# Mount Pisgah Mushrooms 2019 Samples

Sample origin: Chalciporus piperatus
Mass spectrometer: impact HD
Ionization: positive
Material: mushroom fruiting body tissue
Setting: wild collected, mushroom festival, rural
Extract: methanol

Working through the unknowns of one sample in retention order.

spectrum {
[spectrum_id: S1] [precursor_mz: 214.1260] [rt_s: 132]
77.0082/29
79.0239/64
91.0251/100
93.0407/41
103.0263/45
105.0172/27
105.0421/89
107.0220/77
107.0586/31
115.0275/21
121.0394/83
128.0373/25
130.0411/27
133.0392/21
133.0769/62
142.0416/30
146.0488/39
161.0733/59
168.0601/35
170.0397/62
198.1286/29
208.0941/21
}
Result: No annotation.

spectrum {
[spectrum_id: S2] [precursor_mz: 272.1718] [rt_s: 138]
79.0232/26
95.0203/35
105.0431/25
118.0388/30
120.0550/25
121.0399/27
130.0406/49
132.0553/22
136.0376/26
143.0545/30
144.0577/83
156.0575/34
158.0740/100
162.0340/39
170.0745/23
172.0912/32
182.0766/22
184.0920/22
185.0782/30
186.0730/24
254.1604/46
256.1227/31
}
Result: Mass differences fit H2O to 254.1604. Small ions: 120.0550 C6H6N3+.

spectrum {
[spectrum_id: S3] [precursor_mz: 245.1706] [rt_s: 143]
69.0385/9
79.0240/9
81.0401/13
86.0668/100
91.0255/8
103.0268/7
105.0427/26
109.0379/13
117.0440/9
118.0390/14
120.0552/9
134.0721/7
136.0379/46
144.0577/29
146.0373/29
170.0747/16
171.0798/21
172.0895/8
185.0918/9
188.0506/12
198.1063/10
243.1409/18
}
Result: No annotation.

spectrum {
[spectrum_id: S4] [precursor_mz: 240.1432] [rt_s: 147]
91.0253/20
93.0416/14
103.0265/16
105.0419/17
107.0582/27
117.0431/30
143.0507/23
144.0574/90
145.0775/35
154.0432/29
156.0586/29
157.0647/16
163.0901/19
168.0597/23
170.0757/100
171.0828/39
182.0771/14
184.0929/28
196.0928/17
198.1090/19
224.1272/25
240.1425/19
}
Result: Unknown.

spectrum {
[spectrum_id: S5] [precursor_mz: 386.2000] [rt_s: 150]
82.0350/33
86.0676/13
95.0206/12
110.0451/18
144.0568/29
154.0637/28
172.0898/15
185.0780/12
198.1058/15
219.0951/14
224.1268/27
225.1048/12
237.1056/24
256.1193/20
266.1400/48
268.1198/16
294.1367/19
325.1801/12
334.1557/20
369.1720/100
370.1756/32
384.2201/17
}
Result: Mass differences fit NH3 to 369.1720.

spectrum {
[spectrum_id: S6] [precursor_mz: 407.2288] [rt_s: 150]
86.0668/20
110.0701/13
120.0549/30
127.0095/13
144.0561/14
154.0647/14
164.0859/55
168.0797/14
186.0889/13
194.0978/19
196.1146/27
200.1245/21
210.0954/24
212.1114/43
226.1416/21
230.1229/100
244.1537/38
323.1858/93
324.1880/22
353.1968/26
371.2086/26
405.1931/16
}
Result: Mass differences fit 3 H2O to 353.1968. Small ions: 120.0549 C6H6N3+.

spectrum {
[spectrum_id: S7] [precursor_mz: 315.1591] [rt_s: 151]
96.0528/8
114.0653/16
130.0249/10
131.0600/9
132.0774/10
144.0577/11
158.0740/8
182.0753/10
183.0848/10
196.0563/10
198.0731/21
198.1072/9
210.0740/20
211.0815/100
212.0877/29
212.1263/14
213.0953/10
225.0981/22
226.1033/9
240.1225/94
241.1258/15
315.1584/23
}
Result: Small ions: 131.0600 C8H7N2+.

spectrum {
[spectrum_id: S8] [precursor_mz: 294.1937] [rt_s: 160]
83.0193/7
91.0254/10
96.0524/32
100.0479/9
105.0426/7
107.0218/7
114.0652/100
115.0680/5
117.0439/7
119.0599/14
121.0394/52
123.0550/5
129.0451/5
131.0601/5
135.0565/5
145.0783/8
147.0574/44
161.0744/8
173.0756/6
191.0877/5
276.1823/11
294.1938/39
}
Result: Mass differences fit H2O to 276.1823. Small ions: 119.0599 C7H7N2+, 117.0439 C7H5N2+.

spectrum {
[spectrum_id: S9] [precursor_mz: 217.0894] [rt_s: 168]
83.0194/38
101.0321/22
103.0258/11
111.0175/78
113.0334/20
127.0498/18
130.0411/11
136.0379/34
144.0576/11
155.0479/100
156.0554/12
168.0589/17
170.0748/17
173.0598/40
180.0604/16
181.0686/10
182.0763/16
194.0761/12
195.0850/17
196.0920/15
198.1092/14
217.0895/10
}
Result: Mass differences fit 2 H2O to 181.0686.

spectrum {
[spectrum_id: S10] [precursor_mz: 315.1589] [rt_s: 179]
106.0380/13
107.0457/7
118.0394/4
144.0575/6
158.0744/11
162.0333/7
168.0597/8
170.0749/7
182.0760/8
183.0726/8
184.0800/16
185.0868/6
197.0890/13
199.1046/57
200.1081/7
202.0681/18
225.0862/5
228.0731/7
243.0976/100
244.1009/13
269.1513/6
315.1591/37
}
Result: Best ion formula, uncertain: C19H23O4+. Much of the strong signal is not assigned to this ion.

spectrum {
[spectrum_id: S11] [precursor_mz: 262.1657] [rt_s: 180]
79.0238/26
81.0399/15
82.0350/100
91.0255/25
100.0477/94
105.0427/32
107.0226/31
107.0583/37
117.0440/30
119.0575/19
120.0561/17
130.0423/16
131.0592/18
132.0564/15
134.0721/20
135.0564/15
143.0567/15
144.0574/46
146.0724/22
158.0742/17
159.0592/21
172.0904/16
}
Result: Small ions: 117.0440 C7H5N2+.

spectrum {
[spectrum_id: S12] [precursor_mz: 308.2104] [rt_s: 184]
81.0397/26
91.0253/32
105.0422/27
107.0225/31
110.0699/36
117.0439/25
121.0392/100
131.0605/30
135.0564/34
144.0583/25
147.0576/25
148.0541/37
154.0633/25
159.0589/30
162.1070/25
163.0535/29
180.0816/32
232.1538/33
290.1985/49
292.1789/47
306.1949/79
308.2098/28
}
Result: Mass differences fit H2O to 290.1985. Small ions: 131.0605 C8H7N2+, 117.0439 C7H5N2+. Formula candidates: C13H31N3O3P+ (score 0.10, explains 54%).

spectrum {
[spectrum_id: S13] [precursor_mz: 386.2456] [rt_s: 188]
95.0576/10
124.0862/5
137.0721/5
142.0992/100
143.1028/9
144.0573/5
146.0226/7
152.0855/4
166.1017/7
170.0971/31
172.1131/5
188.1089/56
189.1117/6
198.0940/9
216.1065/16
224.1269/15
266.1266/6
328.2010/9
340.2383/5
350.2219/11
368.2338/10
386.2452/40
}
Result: Mass differences fit H2O to 368.2338. Small ions: 170.0971 C12H12N+.

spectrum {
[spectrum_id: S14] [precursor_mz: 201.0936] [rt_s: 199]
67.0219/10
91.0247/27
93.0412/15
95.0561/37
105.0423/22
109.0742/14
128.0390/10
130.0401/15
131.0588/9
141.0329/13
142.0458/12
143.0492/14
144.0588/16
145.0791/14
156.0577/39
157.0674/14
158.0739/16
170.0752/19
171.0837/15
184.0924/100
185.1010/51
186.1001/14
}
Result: Mass differences fit CH2O to 171.0837.

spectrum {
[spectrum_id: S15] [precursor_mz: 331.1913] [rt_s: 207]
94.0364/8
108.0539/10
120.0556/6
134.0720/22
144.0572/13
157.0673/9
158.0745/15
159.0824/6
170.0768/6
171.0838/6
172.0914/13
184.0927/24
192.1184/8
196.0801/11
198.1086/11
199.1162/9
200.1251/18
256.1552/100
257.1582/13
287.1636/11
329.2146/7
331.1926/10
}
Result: Best ion formula, uncertain: C20H27O4+. Much of the strong signal is not assigned to this ion.
